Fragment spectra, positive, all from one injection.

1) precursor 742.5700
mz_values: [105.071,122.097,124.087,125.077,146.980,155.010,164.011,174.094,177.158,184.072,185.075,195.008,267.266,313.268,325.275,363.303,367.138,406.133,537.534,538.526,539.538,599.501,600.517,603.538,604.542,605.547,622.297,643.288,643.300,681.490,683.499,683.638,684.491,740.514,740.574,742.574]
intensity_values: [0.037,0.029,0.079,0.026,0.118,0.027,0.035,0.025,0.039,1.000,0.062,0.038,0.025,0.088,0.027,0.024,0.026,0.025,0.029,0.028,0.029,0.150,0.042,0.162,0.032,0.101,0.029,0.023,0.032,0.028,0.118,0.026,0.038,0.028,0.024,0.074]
assignment: [null,null,null,null,null,null,null,null,null,"C5H15NO4P+",null,null,null,null,null,null,null,null,null,null,null,"C39H67O4+",null,null,null,"C39H73O4+",null,null,null,null,"C39H72O7P+",null,null,null,null,"C42H81NO7P+ (precursor)"]
Result: Likely formula C42H80NO7P ([M+H]+, ion C42H81NO7P+). Retention time: 556 s.

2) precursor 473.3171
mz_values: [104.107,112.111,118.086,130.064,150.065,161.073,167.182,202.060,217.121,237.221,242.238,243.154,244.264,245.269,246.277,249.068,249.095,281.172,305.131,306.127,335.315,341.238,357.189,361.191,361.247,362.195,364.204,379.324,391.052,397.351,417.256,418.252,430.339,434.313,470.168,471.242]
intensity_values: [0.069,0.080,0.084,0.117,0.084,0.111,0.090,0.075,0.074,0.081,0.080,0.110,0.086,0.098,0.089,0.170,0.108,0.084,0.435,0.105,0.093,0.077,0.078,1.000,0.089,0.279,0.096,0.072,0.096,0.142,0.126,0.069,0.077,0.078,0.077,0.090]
assignment: [null,null,null,null,null,null,null,null,null,null,null,null,null,null,null,null,null,null,"C17H22O3P+",null,null,null,null,"C21H30O3P+",null,null,null,null,null,null,"C25H38O3P+",null,null,null,null,null]
Result: Likely formula C29H45O3P ([M+H]+, ion C29H46O3P+). A better scan would help confirm this. Retention time: 556 s.
Possible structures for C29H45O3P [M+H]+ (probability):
  CC(C)(C)c1ccc(OP(C)(=O)Oc2ccc(C(C)(C)C)cc2C(C)(C)C)c(C(C)(C)C)c1 (0.20)
  bis(2,4-ditert-butylphenyl) methyl phosphite, COP(Oc1ccc(C(C)(C)C)cc1C(C)(C)C)Oc1ccc(C(C)(C)C)cc1C(C)(C)C (0.11)
  Cc1cc(C(C)(C)C)c(OP(O)Oc2ccc(C(C)(C)C)cc2C(C)(C)C)c(C(C)(C)C)c1 (0.09)
  none of these (0.60)

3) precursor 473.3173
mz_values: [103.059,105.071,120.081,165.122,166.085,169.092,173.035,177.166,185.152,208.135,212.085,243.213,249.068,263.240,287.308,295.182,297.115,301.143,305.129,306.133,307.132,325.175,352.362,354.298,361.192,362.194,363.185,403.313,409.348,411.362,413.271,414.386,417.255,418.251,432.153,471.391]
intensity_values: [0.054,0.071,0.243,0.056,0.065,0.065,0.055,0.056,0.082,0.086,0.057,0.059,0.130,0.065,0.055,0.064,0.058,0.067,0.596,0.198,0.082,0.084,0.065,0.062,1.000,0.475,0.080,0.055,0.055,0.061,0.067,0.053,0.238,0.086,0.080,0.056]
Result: Losses from the precursor: C4H8 to 417.255. Fragments with one fitting formula: 165.122 C6H17N2O3+, 120.081 C8H10N+. Retention time: 563 s.

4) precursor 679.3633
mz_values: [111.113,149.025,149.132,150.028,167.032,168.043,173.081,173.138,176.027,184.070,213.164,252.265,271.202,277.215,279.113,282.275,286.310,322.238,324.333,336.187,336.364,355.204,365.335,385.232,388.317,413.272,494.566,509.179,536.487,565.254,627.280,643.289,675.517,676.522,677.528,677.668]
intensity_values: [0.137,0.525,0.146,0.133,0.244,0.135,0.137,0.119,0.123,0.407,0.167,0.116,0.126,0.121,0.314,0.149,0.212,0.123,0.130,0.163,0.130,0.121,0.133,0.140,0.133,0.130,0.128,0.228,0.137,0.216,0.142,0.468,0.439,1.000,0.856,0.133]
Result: Fragments with one fitting formula: 173.138 C7H17N4O+, 149.132 C11H17+. Retention time: 566 s.

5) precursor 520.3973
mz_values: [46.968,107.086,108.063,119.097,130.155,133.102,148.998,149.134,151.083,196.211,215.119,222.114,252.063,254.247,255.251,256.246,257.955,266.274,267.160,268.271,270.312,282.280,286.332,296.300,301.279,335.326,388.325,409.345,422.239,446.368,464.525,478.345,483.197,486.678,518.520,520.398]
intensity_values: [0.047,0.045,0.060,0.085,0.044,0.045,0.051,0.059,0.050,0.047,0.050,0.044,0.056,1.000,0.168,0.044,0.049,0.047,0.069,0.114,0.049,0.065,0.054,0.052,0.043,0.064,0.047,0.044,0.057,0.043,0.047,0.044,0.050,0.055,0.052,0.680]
assignment: [null,"C8H11+",null,null,null,"C10H13+",null,null,null,null,null,null,null,"C16H32NO+",null,null,null,null,null,null,null,"C18H36NO+",null,null,null,null,null,"C29H45O+",null,null,null,null,null,null,null,"C31H54NO5+ (precursor)"]
Result: Tentative composition C31H54NO5+. Retention time: 570 s.

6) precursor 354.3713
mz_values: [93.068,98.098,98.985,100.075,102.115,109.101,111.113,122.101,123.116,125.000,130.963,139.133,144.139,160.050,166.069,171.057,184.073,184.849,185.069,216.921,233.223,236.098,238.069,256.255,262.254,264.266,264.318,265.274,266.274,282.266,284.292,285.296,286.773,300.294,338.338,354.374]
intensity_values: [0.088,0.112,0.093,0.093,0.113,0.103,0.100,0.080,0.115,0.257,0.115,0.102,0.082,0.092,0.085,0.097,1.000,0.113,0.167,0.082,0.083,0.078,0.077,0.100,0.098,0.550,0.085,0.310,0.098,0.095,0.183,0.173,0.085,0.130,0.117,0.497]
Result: Fragments with one fitting formula: 109.101 C8H13+. Retention time: 578 s.

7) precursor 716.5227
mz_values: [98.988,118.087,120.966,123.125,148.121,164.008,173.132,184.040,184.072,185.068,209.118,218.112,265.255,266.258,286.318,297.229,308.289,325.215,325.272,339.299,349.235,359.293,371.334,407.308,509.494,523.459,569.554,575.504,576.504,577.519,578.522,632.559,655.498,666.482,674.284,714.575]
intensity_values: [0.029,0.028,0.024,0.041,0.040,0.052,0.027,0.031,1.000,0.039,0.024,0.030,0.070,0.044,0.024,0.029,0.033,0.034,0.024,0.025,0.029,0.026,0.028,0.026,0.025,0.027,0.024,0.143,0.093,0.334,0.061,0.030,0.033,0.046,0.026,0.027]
assignment: [null,null,null,null,null,null,null,null,"C5H15NO4P+",null,null,null,null,null,null,null,null,null,null,null,null,null,null,null,null,null,null,"C37H67O4+",null,"C37H69O4+",null,null,null,"C38H69NO6P+",null,null]
Result: Tentative composition C39H75NO8P+. Retention time: 583 s.

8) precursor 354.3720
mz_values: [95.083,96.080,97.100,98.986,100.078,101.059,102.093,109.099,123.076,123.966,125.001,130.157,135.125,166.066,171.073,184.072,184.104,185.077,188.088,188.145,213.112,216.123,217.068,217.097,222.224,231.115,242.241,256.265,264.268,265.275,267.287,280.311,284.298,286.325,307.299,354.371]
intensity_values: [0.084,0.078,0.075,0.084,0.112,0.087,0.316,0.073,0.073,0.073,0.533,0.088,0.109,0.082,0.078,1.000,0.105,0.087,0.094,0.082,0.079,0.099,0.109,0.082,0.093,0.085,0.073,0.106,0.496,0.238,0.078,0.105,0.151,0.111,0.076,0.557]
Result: Fragments with one fitting formula: 97.100 C7H13+, 96.080 C6H10N+. Retention time: 585 s.

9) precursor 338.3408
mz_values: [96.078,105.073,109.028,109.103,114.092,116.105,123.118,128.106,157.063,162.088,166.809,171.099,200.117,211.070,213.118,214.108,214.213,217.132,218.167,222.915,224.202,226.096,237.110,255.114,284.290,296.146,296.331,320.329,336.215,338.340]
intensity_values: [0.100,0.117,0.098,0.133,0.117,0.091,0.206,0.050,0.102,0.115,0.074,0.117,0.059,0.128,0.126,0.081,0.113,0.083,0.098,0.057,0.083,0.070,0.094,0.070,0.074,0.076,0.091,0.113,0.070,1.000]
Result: Tentative composition C22H44NO+. A better scan would help confirm this. Retention time: 603 s.

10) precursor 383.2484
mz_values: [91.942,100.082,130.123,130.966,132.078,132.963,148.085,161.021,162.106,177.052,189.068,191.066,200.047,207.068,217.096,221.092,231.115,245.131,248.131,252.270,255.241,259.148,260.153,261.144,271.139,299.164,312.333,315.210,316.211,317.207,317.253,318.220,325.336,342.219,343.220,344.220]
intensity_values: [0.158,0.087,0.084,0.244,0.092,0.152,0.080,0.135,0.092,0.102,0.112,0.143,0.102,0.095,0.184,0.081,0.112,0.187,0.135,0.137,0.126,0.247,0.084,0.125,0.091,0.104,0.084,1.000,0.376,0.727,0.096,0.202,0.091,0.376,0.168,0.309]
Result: Tentative composition C27H31N2+. A better scan would help confirm this. Much of the strong signal is not assigned to this ion. Retention time: 605 s.

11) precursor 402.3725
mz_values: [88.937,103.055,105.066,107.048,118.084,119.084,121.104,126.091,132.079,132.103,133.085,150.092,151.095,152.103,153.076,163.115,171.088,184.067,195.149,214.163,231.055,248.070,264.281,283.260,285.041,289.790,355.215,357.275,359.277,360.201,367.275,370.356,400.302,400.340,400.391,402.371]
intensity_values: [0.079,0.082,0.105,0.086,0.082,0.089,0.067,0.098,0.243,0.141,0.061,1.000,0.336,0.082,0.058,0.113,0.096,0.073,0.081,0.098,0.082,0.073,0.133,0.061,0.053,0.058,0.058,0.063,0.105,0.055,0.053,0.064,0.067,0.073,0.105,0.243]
assignment: [null,null,null,"C7H7O+",null,null,null,"C7H12NO+","C9H10N+",null,null,"C9H12NO+",null,null,null,null,null,null,null,null,null,null,null,null,null,null,null,null,null,null,null,null,null,null,null,"C27H48NO+ (precursor)"]
Result: Tentative composition C27H48NO+. A better scan would help confirm this. Retention time: 611 s.

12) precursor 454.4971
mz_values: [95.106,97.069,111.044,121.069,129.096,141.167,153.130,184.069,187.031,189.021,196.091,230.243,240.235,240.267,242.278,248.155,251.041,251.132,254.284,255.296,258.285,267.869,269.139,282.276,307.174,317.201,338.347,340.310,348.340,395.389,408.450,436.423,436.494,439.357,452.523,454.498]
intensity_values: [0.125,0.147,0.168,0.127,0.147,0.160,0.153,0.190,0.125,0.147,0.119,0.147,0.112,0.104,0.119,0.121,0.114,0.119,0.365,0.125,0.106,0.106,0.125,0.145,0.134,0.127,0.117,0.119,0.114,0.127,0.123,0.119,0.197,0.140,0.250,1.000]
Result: Tentative composition C30H64NO+. A better scan would help confirm this. Much of the strong signal is not assigned to this ion. Retention time: 611 s.

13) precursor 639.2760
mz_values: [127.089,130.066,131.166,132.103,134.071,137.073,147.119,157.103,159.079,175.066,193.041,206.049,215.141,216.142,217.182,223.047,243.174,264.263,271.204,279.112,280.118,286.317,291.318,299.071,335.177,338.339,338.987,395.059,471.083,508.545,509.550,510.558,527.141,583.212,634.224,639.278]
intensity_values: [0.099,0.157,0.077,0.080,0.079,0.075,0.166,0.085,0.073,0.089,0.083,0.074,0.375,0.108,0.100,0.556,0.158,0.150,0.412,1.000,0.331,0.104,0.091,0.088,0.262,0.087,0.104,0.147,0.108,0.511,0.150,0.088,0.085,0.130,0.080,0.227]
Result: Losses from the precursor: C4H8 to 583.212. Fragments with one fitting formula: 130.066 C9H8N+. Retention time: 628 s.

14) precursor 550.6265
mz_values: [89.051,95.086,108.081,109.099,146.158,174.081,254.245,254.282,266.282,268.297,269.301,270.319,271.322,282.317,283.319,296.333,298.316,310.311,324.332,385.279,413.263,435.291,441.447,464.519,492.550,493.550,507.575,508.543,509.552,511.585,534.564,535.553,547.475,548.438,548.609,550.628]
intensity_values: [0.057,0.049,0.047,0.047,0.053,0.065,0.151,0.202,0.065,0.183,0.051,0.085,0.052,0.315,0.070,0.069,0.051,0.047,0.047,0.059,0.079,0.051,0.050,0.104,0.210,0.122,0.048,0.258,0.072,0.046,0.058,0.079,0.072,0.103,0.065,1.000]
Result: Tentative composition C38H80N+. Retention time: 630 s.

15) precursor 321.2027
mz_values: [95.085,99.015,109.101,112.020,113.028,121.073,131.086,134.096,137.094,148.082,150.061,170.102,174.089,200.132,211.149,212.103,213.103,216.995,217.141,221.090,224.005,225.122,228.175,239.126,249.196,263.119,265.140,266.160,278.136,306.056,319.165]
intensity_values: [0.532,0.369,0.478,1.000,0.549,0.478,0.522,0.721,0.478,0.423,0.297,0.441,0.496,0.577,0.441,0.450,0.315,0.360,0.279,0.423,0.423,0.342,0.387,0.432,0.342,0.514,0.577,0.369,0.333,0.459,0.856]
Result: Tentative composition C19H29O4+. The call may need more than this one scan. Much of the strong signal is not assigned to this ion. Retention time: 638 s.

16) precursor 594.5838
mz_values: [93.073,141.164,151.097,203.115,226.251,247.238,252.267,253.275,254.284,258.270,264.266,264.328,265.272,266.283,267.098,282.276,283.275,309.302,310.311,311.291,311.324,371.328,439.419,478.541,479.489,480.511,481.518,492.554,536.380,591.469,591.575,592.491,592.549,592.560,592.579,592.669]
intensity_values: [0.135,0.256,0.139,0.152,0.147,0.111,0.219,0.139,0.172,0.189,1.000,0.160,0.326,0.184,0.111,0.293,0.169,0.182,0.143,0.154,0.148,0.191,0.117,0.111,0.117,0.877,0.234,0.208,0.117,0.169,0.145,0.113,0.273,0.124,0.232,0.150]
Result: Fragments with one fitting formula: 141.164 C10H21+. Retention time: 645 s.

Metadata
Sample origin: Homo sapiens
MS platform: maXis
Study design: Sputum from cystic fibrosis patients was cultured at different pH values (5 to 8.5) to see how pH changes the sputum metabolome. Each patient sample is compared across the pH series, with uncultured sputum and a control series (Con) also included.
Treatment: culture in medium at set pH
Dose: pH 8.5
Clinical group: cystic fibrosis
Material: cystic fibrosis sputum
Study: WinCF pH Experiment Dec 2015
MassIVE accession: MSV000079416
